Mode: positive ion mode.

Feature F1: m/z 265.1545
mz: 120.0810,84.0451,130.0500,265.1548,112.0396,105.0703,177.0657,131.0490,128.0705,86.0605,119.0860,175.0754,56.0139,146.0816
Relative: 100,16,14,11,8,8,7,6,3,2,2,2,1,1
annotation: C8H10N+,C4H6NO+,C5H8NO3+,precursor,C5H6NO2+,C8H9+,C9H9N2O2+,C9H7O+,-,-,-,-,-,-
Tentatively Phenylalanylvaline, CC(C)C(NC(=O)C(N)Cc1ccccc1)C(=O)O or a related isomer (C14H20N2O3, [M+H]+). Class: Carboxylic acids and derivatives. Energy setting: 27.5.
Ranked candidates for C14H20N2O3 [M+H]+: Phenylalanylvaline, CC(C)C(NC(=O)C(N)Cc1ccccc1)C(=O)O 0.59 | something else 0.41

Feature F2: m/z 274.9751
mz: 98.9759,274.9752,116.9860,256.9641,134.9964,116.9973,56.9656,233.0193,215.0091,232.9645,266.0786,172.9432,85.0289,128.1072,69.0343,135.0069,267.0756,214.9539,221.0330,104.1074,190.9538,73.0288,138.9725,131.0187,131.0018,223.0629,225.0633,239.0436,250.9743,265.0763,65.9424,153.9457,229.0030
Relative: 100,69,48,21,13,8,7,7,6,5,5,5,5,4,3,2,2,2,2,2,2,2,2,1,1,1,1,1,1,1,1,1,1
Likely inorganic or metal-containing ion. Energy setting: 27.5.

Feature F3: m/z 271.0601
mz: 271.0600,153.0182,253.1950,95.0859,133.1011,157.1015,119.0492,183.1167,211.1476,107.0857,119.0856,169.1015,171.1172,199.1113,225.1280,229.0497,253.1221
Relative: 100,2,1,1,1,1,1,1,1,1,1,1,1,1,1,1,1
Composition C15H11O5+; not identified further. Energy setting: 27.5.

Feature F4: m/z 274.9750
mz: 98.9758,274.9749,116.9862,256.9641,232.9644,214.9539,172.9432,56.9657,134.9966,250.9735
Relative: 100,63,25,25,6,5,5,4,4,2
Likely inorganic or metal-containing ion. Energy setting: 27.5.

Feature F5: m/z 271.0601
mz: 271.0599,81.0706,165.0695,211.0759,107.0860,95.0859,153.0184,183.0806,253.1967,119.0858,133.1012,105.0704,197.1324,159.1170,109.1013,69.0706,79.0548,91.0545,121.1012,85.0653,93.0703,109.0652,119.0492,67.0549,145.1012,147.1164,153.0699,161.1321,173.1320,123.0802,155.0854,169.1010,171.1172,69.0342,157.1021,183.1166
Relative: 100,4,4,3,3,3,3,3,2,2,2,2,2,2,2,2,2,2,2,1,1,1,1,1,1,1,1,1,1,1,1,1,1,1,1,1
Composition C15H11O5+; not identified further. Energy setting: 27.5.

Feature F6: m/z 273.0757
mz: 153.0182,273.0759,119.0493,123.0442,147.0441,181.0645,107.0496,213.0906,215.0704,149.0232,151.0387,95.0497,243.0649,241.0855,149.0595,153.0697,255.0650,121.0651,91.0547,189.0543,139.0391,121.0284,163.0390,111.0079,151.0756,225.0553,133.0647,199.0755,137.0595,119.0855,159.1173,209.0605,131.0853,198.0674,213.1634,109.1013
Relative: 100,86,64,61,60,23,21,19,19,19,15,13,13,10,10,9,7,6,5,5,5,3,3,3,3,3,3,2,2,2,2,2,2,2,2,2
annotation: C7H5O4+,precursor,C8H7O+,C7H7O2+,C9H7O2+,C13H9O+,C7H7O+,-,C13H11O3+,C8H5O3+,C8H7O3+,C6H7O+,C14H11O4+,-,C9H9O2+,C12H9+,C15H11O4+,C8H9O+,C7H7+,C11H9O3+,C7H7O3+,-,-,-,-,-,-,-,-,-,-,-,-,-,-,-
[M+H]+ of C15H12O5; probably Naringenin chalcone, O=C(C=Cc1ccc(O)cc1)c1c(O)cc(O)cc1O or a near isomer. Energy setting: 27.5.
Ranked candidates for C15H12O5 [M+H]+: Naringenin chalcone, O=C(C=Cc1ccc(O)cc1)c1c(O)cc(O)cc1O 0.44 | naringenin, O=C1CC(c2ccc(O)cc2)Oc2cc(O)cc(O)c21 0.10 | C=C(C(=O)c1c(O)cc(O)cc1O)c1ccc(O)cc1 0.03 | something else 0.43

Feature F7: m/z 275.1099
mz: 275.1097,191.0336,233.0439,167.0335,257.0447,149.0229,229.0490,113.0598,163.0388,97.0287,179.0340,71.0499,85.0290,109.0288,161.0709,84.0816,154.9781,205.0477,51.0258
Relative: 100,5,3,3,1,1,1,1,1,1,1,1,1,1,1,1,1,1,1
Small ions: 113.0598 C6H9O2+, 109.0288 C6H5O2+, 97.0287 C5H5O2+, 85.0290 C4H5O2+. Energy setting: 27.5.

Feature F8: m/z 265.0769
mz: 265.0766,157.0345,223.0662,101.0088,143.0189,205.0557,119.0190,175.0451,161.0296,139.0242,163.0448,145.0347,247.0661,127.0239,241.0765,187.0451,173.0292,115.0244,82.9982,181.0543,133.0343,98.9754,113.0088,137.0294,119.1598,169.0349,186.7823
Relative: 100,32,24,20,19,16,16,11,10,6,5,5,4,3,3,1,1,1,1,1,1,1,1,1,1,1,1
Precursor loses H2O to 247.0661, C2H2O to 223.0662, C2H4O2 to 205.0557, C6H10O4 to 119.0190. Energy setting: 27.5.

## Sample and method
Study organism: Taxus wallichiana var. chinensis
Instrument: Q Exactive
Dataset: Reference metabolome of Taxus wallichiana var. chinensis, several tissues, redundant spectra removed
